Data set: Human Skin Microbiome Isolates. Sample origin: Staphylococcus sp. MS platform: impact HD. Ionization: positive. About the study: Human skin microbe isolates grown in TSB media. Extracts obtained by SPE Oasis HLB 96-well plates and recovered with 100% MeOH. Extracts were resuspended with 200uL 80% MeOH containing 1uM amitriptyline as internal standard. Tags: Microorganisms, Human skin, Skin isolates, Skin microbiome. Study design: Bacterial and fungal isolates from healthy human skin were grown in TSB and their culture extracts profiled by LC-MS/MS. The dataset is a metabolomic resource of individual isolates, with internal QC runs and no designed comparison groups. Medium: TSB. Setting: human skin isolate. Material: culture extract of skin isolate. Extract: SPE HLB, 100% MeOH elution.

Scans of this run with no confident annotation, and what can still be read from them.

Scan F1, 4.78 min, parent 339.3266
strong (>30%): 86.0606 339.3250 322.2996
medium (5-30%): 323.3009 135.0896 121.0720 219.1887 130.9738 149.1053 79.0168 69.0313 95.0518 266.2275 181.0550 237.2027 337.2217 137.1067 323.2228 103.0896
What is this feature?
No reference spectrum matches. No formula scored well. Losses from the precursor: NH3 to 322.2996. Low-mass fragments fit 86.0606 C4H8NO+.

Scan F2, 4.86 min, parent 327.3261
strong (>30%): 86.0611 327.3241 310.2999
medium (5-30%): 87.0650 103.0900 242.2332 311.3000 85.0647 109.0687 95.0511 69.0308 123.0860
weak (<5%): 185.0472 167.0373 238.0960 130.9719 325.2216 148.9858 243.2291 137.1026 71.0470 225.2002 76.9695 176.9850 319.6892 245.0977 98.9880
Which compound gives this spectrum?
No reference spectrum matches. No formula scored well. Losses from the precursor: NH3 to 310.2999. Low-mass fragments fit 85.0647 C5H9O+.

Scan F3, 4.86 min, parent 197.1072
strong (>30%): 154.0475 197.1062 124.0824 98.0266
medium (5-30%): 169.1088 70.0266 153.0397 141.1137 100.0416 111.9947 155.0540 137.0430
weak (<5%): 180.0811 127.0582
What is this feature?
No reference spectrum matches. No formula scored well.
